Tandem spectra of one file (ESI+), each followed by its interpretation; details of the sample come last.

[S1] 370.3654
95.085|28 109.101|29 110.096|22 324.361|25 352.357|999(C23H46NO+ (H2O lost)) 370.369|437(C23H48NO2+ (precursor))
Interpretation: Tentatively 3-hydroxyoctadecanoyl amylamine, CCCCCCCCCCCCCCCC(O)CC(=O)NCCCCC or a related isomer (C23H47NO2, [M+H]+). It comes off at 38.0 min.

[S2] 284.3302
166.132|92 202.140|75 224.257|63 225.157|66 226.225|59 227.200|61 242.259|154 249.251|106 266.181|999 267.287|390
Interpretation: Best ion formula, uncertain: C19H42N+. Much of the strong signal is not assigned to this ion. It comes off at 38.1 min.

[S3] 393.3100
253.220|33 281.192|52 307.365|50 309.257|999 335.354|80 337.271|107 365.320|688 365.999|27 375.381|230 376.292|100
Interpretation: Best ion formula, uncertain: C23H41N2O3+. It comes off at 38.1 min.

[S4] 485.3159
373.192|116(C22H30O3P+) 429.254|999(C26H38O3P+ (C4H8 lost)) 485.316|153(C30H46O3P+ (precursor))
Interpretation: Best ion formula, uncertain: C30H46O3P+. It comes off at 38.2 min.

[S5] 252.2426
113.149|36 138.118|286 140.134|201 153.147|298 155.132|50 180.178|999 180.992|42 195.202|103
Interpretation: Ion formula C15H30N3+; adduct and structure open. A better scan would help confirm this. Much of the strong signal is not assigned to this ion. It comes off at 38.4 min.

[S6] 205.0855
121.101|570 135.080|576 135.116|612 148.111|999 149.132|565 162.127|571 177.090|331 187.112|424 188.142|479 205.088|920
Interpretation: Best ion formula, uncertain: C12H13O3+. A better scan would help confirm this. It comes off at 38.5 min.

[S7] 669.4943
146.981|165(C2H5NaO4P+) 446.434|23 464.445|28 486.426|999 610.418|495(C32H62NNaO6P+ (C3H9N lost))
Interpretation: A weak lead: SM 30:1;O2, C35H71N2O6P, [M+Na]+. It comes off at 38.5 min.

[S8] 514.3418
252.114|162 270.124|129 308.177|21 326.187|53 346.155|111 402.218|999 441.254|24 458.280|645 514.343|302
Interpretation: Precursor loses C4H8 to 458.280. Tentative formulas, best first: C31H49NO3P+ (score 0.14, explains 100%). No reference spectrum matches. It comes off at 38.7 min.

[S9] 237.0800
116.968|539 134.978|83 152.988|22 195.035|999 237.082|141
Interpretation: Probably not a sample metabolite as such: calcium adduct ion, CaC8H21O3S+. It comes off at 38.7 min.

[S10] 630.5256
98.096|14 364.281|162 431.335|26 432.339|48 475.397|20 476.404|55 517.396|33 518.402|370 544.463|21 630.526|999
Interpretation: Tentative formulas, best first: C36H72NO7+ (score 0.64, explains 88%). Under C36H72NO7+: assigned ions: 518.402 C28H56NO7+, 475.397 C27H55O6+, 431.335 C24H47O6+. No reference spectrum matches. It comes off at 38.7 min.

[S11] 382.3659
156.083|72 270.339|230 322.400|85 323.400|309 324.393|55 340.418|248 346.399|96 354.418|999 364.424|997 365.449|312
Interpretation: Ion formula C24H48NO2+; adduct and structure open. A better scan would help confirm this. Much of the strong signal is not assigned to this ion. It comes off at 38.9 min.

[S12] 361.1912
135.080|20 249.067|577(C13H14O3P+) 305.129|999(C17H22O3P+ (C4H8 lost)) 361.192|514(C21H30O3P+ (precursor))
Interpretation: C21H30O3P+; most likely C21H29O3P as [M+H]+. No structure assigned. Likely class: Benzene and substituted derivatives. It comes off at 38.9 min.
Ranked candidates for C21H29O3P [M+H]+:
CC(C)(C)c1ccc(OP(C)(=O)Oc2ccc(C(C)(C)C)cc2)cc1: 20%
CC(C)(C)c1ccccc1OP(C)(=O)Oc1ccccc1C(C)(C)C (in silico): 4%
not listed: 76%

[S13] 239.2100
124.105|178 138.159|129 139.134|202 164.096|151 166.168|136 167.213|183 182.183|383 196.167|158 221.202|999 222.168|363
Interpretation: Ion formula C14H27N2O+; adduct and structure open. A better scan would help confirm this. Much of the strong signal is not assigned to this ion. It comes off at 38.9 min.

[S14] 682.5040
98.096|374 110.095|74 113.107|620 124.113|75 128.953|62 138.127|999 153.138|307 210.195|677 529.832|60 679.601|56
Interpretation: Fragments with one fitting formula: 153.138 C9H17N2+, 138.127 C9H16N+, 124.113 C8H14N+, 113.107 C6H13N2+, 98.096 C6H12N+. No formula scored well. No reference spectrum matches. It comes off at 38.9 min.

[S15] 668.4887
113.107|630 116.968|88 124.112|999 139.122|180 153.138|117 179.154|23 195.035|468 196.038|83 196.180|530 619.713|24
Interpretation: Fragments with one fitting formula: 153.138 C9H17N2+, 139.122 C8H15N2+, 124.112 C8H14N+, 113.107 C6H13N2+. No formula scored well. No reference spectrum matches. It comes off at 39.0 min.

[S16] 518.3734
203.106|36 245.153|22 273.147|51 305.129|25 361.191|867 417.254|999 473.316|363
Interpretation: Precursor loses C2H7N to 473.316. Tentative formulas, best first: C31H53NO3P+ (score 0.13, explains 96%). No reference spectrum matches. It comes off at 39.2 min.

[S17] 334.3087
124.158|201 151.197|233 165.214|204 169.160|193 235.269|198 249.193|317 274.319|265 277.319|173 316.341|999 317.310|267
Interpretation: Best ion formula, uncertain: C22H40NO+. Much of the strong signal is not assigned to this ion. It comes off at 39.4 min.

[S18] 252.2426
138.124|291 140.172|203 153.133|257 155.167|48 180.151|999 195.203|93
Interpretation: Best ion formula, uncertain: C15H30N3+. A better scan would help confirm this. It comes off at 39.5 min.

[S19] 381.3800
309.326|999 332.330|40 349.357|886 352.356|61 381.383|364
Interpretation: Tentative formulas, best first: C24H49N2O+ (score 0.40, explains 100%). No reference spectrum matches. It comes off at 39.5 min.

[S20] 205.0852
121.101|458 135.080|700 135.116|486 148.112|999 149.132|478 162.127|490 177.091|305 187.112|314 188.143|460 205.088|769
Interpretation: Ion formula C12H13O3+; adduct and structure open. A better scan would help confirm this. It comes off at 39.6 min.

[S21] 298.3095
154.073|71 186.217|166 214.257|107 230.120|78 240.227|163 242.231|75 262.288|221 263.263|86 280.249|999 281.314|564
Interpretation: Best ion formula, uncertain: C19H40NO+. It comes off at 39.6 min.

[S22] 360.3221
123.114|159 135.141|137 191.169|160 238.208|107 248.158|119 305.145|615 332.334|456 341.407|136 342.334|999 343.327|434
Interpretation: Ion formula C22H43NNaO+; adduct and structure open. This ion alone may not settle the call. It comes off at 39.8 min.

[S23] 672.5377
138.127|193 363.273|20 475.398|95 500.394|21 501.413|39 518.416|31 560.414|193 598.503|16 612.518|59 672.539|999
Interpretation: Reads as inorganic or metal-containing ion. A better scan would help confirm this. It comes off at 39.8 min.

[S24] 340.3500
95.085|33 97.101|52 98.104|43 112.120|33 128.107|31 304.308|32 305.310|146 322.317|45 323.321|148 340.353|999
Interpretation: Fragments with one fitting formula: 97.101 C7H13+, 95.085 C7H11+. No formula scored well. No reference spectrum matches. It comes off at 39.9 min.

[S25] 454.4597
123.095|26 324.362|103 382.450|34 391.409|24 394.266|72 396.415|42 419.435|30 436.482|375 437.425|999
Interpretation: Ion formula C29H60NO2+; adduct and structure open. A better scan would help confirm this. It comes off at 39.9 min.

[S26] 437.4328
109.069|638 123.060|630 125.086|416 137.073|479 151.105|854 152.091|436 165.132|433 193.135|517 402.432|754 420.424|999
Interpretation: Best ion formula, uncertain: C29H57O2+. A better scan would help confirm this. Much of the strong signal is not assigned to this ion. It comes off at 39.9 min.

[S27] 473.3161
305.129|88(C17H22O3P+) 361.192|999(C21H30O3P+) 417.254|793(C25H38O3P+ (C4H8 lost)) 473.316|587(C29H46O3P+ (precursor))
Interpretation: C29H46O3P+; most likely C29H45O3P as [M+H]+. No structure assigned. Likely class: Benzene and substituted derivatives. It comes off at 39.9 min.
Ranked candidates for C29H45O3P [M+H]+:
CC(C)(C)c1ccc(OP(C)(=O)Oc2ccc(C(C)(C)C)cc2C(C)(C)C)c(C(C)(C)C)c1: 30%
bis(2,4-ditert-butylphenyl) methyl phosphite, COP(Oc1ccc(C(C)(C)C)cc1C(C)(C)C)Oc1ccc(C(C)(C)C)cc1C(C)(C)C: 11%
Cc1cc(C(C)(C)C)c(OP(O)Oc2ccc(C(C)(C)C)cc2C(C)(C)C)c(C(C)(C)C)c1: 4%
Cc1cc(C(C)(C)C)cc(C(C)(C)C)c1OP(O)Oc1ccc(C(C)(C)C)cc1C(C)(C)C: 3%
not listed: 52%

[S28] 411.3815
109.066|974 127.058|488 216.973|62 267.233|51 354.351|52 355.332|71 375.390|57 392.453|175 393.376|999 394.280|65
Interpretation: Best ion formula, uncertain: C26H51O3+. It comes off at 40.0 min.

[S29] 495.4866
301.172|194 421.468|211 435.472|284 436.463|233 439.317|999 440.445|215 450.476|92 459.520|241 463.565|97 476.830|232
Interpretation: Best ion formula, uncertain: C31H63N2O2+. A better scan would help confirm this. It comes off at 40.0 min.

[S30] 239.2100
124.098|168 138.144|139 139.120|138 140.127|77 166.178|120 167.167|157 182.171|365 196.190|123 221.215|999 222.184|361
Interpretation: Ion formula C14H27N2O+; adduct and structure open. A better scan would help confirm this. Much of the strong signal is not assigned to this ion. It comes off at 40.0 min.

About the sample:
Sample origin: Homo sapiens
Instrument: LTQ Orbitrap Velos
This injection: treatment: mock infection; time: 36 h; method: lipidomics LC-MS/MS positive mode, HSS T3 column, LTQ Orbitrap Velos; material: primary human airway epithelial cells
Project: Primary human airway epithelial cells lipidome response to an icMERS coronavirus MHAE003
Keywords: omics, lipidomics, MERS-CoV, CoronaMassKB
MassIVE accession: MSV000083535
